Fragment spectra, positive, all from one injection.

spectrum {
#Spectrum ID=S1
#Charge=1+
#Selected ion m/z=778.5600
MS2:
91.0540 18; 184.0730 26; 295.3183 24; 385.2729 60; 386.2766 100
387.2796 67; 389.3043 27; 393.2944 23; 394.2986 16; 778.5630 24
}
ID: Small ions: 91.0540 C7H7+. Commonly read as 91.0540 (benzyl or tropylium), though other structures fit. RT 21.5 min.

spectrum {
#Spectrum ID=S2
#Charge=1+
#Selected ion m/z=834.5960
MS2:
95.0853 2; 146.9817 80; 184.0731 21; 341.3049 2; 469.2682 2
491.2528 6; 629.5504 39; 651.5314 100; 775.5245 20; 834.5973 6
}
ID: Tentative composition C46H86NNaO8P+. Likely class: Glycerophospholipids. Confidence 0.59. RT 21.5 min.
Peak assignments: 834.5973 C46H86NNaO8P+ precursor; 775.5245 C43H77NaO8P+ loss of C3H9N; 629.5504 C41H73O4+; 491.2528 C25H41NaO6P+; 146.9817 C2H5NaO4P+

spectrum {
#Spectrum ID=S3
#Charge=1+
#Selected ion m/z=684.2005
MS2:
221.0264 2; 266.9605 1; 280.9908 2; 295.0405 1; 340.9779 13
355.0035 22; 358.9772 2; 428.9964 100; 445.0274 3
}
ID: Likely siloxane background ion. A better scan would help confirm this. Confidence 0.93. RT 21.5 min.

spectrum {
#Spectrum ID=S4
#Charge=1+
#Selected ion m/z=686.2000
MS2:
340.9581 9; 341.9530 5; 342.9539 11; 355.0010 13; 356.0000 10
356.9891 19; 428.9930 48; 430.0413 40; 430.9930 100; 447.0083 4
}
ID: Likely siloxane background ion. A better scan would help confirm this. Confidence 0.93. RT 21.5 min.

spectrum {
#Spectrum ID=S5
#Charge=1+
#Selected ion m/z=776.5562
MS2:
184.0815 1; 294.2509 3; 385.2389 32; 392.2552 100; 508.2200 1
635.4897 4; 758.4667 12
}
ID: Ion formula C45H79NO7P+; adduct and structure open. Likely class: Glycerophospholipids. A better scan would help confirm this. Confidence 0.98. RT 21.5 min.
Peak assignments: 392.2552 C19H39NO5P+; 385.2389 C27H31NO+•

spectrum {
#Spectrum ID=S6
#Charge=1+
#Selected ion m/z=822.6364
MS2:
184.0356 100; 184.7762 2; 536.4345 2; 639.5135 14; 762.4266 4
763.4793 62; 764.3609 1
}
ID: Tentative composition C48H89NO7P+. A better scan would help confirm this. RT 21.7 min.

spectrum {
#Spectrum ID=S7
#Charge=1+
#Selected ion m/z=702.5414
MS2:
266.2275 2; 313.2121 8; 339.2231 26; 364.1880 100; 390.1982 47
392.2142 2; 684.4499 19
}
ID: Ion formula C39H77NO7P+; adduct and structure open. Likely class: Glycerophospholipids. A better scan would help confirm this. Confidence 0.97. RT 21.7 min.
Peak assignments: 364.1880 C16H31NO6P+; 313.2121 C14H34O5P+

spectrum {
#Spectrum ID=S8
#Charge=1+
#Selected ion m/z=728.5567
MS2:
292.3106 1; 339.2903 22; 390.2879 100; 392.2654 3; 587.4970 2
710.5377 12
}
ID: Tentative composition C41H79NO7P+. Likely class: Glycerophospholipids. Confidence 0.81. RT 21.8 min.
Peak assignments: 339.2903 C21H39O3+

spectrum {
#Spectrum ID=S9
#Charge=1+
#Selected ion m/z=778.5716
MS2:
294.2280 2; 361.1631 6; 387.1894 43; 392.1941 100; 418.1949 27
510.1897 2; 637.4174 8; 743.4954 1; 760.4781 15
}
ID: Ion formula C45H81NO7P+; adduct and structure open. Likely class: Glycerophospholipids. A better scan would help confirm this. Confidence 0.98. RT 21.9 min.

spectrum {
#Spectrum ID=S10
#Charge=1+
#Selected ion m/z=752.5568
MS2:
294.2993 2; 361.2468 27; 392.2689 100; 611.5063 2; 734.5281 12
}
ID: Tentative composition C43H79NO7P+. Confidence 0.57. RT 21.9 min.

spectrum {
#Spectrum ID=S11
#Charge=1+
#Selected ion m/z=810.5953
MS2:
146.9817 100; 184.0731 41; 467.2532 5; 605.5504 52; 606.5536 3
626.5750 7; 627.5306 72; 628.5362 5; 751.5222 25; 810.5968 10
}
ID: Ion formula C44H86NNaO8P+; adduct and structure open. A better scan would help confirm this. Confidence 0.92. RT 22.0 min.
Peak assignments: 810.5968 C44H86NNaO8P+ precursor; 751.5222 C41H77NaO8P+ loss of C3H9N; 627.5306 C39H72NaO4+; 605.5504 C39H73O4+; 467.2532 C23H41NaO6P+; 146.9817 C2H5NaO4P+

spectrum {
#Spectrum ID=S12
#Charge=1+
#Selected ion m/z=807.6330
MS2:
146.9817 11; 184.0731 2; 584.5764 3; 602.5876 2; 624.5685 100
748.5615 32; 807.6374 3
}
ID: Tentatively the lipid SM 40:2;O2 (C45H89N2O6P, [M+Na]+). Confidence 0.51. RT 22.4 min.
Peak assignments: 807.6374 C45H89N2NaO6P+ precursor; 748.5615 C42H80NNaO6P+ loss of C3H9N; 146.9817 C2H5NaO4P+

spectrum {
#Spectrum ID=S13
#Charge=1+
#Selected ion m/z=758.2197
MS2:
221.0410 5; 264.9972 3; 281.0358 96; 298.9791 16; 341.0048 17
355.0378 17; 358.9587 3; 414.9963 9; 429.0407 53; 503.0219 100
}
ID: Likely siloxane background ion. A better scan would help confirm this. Confidence 0.93. RT 22.6 min.

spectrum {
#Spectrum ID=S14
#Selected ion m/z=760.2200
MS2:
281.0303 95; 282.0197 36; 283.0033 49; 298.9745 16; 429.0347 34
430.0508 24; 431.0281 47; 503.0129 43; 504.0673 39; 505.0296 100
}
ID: Likely siloxane background ion. A better scan would help confirm this. Confidence 0.93. RT 22.6 min.

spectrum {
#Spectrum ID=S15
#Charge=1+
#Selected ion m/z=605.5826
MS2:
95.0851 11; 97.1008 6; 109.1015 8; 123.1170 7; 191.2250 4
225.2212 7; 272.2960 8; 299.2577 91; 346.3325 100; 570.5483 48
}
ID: Neutral losses: H2O + NH3 to 570.5483. Small ions: 123.1170 C9H15+, 109.1015 C8H13+, 97.1008 C7H13+, 95.0851 C7H11+. RT 22.6 min.

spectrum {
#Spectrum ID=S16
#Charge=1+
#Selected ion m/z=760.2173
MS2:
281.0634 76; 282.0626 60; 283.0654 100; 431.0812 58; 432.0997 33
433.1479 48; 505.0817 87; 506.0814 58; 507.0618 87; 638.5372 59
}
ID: Likely siloxane background ion. A better scan would help confirm this. Confidence 0.93. RT 22.6 min.

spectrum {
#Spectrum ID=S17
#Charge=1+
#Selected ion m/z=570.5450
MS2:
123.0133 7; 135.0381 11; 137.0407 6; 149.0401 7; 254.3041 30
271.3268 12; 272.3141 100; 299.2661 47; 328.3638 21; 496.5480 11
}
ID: Tentative composition C35H72NO4+. A better scan would help confirm this. Some main peaks are unassigned, so the spectrum may be mixed. RT 22.6 min.

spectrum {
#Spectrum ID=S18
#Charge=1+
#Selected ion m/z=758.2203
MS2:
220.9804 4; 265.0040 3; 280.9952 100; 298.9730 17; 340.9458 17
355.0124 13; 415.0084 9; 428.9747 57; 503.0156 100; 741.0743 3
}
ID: Likely siloxane background ion. A better scan would help confirm this. Confidence 0.93. RT 22.7 min.

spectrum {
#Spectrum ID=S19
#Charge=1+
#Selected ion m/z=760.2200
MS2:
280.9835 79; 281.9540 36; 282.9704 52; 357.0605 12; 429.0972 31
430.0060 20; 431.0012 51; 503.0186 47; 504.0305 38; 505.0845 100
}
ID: Likely siloxane background ion. A better scan would help confirm this. Confidence 0.93. RT 22.7 min.

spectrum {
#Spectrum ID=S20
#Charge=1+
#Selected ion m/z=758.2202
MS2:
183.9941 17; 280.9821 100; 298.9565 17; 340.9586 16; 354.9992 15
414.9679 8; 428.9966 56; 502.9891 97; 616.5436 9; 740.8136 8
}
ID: Likely siloxane background ion. A better scan would help confirm this. Confidence 0.93. RT 22.9 min.

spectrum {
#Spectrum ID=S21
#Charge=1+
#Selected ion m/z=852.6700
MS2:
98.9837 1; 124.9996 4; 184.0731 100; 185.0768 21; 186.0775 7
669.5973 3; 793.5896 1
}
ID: Likely the lipid PC O-42:5 (C50H92NO7P, [M+H]+). The selected precursor is its M+2 isotope peak. Confidence 0.74. RT 22.9 min.

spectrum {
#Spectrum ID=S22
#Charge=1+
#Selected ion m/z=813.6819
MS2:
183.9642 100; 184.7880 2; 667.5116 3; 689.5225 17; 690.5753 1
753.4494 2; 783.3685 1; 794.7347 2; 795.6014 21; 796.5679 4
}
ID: Ion formula C47H94N2O6P+; adduct and structure open. A better scan would help confirm this. Some main peaks are unassigned, so the spectrum may be mixed. RT 23.0 min.

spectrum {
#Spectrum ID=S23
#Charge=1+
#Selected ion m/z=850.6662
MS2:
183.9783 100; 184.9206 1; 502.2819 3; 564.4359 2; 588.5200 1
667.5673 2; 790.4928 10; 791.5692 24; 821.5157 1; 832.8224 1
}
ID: C50H93NO7P+; most likely C50H92NO7P as [M+H]+. No structure assigned. A better scan would help confirm this. Confidence 0.74. RT 23.0 min.

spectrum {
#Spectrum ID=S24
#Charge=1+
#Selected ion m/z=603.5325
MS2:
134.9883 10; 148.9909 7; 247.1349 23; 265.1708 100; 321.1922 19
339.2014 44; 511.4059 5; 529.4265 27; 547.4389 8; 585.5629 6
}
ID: Ion formula C39H71O4+; adduct and structure open. A better scan would help confirm this. Some main peaks are unassigned, so the spectrum may be mixed. RT 23.3 min.

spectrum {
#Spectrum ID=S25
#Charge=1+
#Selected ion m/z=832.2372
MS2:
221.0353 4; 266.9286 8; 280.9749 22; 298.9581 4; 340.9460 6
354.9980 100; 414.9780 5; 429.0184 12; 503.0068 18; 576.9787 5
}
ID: Likely siloxane background ion. A better scan would help confirm this. Confidence 0.93. RT 23.4 min.

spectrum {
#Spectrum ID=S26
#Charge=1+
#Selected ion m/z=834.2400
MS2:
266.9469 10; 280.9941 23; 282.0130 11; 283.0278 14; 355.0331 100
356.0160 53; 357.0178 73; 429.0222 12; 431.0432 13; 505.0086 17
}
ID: Likely siloxane background ion. A better scan would help confirm this. Confidence 0.93. RT 23.4 min.

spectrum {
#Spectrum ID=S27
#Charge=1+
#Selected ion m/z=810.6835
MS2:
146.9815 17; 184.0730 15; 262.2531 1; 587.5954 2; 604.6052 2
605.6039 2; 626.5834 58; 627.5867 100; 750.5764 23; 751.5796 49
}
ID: Tentative composition C48H92NO8+. RT 23.4 min.

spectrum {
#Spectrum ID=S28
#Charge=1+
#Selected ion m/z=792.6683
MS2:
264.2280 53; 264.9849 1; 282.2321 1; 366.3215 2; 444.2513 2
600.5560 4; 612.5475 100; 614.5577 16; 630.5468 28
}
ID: C48H90NO7+; most likely C48H91NO8 as [M+H-H2O]+. No structure assigned. A better scan would help confirm this. Confidence 0.77. RT 23.4 min.
Peak assignments: 630.5468 C40H72NO4+; 612.5475 C41H72O3+•; 600.5560 C36H74NO5+

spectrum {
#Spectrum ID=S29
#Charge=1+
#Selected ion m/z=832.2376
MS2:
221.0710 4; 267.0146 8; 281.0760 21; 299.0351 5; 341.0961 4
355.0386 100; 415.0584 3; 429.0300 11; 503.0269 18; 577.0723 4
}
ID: Likely siloxane background ion. A better scan would help confirm this. Confidence 0.93. RT 23.5 min.

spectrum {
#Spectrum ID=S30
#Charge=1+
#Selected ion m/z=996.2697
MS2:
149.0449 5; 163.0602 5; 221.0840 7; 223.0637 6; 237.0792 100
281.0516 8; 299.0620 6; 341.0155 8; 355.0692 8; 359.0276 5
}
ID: Likely siloxane background ion. Confidence 0.95. RT 23.7 min.

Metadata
Organism or sample type: Homo sapiens
MS platform: LTQ Velos ETD
Sample: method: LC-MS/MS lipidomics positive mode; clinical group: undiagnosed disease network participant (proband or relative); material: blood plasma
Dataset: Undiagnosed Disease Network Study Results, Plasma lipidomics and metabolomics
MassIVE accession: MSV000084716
